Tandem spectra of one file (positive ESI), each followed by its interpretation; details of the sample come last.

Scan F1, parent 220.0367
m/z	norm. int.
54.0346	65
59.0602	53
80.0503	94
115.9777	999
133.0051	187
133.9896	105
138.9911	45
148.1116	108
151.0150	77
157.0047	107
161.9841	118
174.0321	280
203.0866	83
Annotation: Likely metal adduct ion.

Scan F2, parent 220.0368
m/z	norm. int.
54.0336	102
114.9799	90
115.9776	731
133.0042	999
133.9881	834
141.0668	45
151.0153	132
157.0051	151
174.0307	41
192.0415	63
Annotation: Likely metal adduct ion.

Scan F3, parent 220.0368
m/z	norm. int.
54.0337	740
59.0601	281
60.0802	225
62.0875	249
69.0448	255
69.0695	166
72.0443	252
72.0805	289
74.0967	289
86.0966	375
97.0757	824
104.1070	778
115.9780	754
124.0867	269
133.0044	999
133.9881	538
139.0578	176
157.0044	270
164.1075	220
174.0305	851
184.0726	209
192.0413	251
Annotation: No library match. No formula scored well. Losses from the precursor: CO to 192.0413, CH2O2 to 174.0305. By mass alone: 124.0867 C6H10N3+, 97.0757 C5H9N2+, 72.0805 C4H10N+, 72.0443 C3H6NO+, 69.0695 C5H9+, 69.0448 C3H5N2+, 60.0802 C3H10N+, 59.0601 C2H7N2+, 54.0337 C3H4N+.

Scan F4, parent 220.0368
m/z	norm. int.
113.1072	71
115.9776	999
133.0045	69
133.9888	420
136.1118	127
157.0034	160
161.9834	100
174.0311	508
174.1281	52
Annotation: Likely metal adduct ion.

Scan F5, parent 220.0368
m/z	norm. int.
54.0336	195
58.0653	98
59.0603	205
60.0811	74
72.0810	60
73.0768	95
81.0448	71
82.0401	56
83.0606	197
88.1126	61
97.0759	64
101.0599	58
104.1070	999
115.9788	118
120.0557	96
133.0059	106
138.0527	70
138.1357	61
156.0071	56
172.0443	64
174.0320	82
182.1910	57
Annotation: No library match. No formula scored well. By mass alone: 101.0599 C5H9O2+, 97.0759 C5H9N2+, 82.0401 C3H4N3+, 81.0448 C4H5N2+, 72.0810 C4H10N+, 60.0811 C3H10N+, 59.0603 C2H7N2+, 58.0653 C3H8N+, 54.0336 C3H4N+.

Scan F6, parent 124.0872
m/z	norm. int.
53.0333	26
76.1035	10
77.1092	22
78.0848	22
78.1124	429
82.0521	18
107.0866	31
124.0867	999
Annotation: Ion formula probably C6H10N3+.

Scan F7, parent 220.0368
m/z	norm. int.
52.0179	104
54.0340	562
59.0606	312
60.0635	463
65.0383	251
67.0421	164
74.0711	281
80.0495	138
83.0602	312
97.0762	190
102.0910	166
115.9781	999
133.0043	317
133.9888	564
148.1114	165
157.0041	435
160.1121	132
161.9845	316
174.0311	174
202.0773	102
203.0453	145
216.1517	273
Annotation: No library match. No formula scored well. Losses from the precursor: CH2O2 to 174.0311. By mass alone: 83.0602 C4H7N2+, 80.0495 C5H6N+, 74.0711 C2H8N3+, 65.0383 C5H5+, 54.0340 C3H4N+, 52.0179 C3H2N+.

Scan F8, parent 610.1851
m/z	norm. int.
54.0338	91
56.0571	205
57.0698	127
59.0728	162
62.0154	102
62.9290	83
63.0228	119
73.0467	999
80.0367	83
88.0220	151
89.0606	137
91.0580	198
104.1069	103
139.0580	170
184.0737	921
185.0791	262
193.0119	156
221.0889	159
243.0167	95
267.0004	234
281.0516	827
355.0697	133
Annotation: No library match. No formula scored well. By mass alone: 104.1069 C5H14NO+, 63.0228 C5H3+, 57.0698 C4H9+, 54.0338 C3H4N+.

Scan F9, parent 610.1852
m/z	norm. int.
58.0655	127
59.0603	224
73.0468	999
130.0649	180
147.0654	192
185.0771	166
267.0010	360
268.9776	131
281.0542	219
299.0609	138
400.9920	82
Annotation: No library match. No formula scored well. By mass alone: 130.0649 C9H8N+, 59.0603 C2H7N2+, 58.0655 C3H8N+. Commonly read as 130.0649 (indole methylene), though other structures fit.

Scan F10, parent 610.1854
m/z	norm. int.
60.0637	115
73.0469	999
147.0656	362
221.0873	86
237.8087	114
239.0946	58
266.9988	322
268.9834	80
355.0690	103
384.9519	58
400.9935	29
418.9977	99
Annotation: Likely siloxane background ion.

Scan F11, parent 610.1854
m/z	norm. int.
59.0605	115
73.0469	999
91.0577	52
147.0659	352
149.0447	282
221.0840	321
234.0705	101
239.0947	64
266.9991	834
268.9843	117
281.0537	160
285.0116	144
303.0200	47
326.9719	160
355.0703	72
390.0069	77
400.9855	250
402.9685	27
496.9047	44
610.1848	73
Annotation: Likely siloxane background ion.

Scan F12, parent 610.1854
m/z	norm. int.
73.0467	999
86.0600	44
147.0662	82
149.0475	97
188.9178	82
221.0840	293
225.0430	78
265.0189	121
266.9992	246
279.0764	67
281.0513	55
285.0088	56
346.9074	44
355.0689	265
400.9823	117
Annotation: Likely siloxane background ion.

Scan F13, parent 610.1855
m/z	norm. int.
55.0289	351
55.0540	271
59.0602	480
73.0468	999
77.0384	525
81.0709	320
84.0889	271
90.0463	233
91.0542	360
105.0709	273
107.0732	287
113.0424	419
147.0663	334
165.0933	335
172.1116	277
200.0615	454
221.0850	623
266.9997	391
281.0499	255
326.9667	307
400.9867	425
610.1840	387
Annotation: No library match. No formula scored well. By mass alone: 172.1116 C12H14N+, 91.0542 C7H7+, 77.0384 C6H5+, 59.0602 C2H7N2+, 55.0540 C4H7+, 55.0289 C2H3N2+. Commonly read as 91.0542 (benzyl or tropylium), though other structures fit.

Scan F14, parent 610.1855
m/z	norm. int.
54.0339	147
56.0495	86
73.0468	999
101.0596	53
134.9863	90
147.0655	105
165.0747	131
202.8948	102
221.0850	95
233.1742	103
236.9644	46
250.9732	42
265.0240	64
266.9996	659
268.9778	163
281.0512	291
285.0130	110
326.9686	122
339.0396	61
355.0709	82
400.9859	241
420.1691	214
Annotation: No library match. No formula scored well. By mass alone: 101.0596 C5H9O2+, 56.0495 C3H6N+, 54.0339 C3H4N+.

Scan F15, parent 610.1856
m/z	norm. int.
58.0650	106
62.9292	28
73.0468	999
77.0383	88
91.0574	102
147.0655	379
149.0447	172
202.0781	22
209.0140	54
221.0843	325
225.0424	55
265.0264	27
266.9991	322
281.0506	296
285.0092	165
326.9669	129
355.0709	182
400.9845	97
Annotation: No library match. No formula scored well. By mass alone: 77.0383 C6H5+, 58.0650 C3H8N+.

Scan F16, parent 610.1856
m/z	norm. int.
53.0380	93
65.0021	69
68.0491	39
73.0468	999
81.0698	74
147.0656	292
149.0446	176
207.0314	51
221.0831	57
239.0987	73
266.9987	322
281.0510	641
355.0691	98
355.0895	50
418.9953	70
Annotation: Likely siloxane background ion.

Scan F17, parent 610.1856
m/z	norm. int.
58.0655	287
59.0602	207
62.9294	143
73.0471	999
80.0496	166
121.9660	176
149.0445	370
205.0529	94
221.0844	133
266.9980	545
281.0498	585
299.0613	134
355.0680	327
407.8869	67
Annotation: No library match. No formula scored well. By mass alone: 149.0445 C5H9O5+, 80.0496 C5H6N+, 59.0602 C2H7N2+, 58.0655 C3H8N+.

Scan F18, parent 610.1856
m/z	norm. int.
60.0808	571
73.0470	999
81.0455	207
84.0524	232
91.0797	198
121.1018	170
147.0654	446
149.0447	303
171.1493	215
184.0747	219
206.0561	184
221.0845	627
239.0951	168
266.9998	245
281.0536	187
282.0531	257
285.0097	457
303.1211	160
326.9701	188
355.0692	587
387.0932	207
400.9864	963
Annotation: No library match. No formula scored well. By mass alone: 171.1493 C9H19N2O+, 121.1018 C9H13+, 60.0808 C3H10N+.

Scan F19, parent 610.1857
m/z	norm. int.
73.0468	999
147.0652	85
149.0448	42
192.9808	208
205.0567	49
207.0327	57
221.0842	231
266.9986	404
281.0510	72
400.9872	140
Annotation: Likely siloxane background ion.

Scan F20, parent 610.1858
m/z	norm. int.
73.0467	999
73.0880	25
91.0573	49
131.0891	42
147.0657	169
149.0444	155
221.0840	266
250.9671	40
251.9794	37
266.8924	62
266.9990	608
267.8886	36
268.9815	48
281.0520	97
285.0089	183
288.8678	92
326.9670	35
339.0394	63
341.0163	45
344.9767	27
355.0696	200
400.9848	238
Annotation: Likely siloxane background ion.

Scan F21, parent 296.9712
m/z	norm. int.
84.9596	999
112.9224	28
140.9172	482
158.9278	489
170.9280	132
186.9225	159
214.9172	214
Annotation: Likely inorganic or metal-containing ion.

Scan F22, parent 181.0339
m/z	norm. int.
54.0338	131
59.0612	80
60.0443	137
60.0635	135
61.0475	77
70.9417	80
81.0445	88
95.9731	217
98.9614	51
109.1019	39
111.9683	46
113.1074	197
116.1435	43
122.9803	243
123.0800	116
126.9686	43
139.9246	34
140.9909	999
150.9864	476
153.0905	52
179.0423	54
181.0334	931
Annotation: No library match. No formula scored well. By mass alone: 81.0445 C4H5N2+, 60.0443 C2H6NO+, 54.0338 C3H4N+.
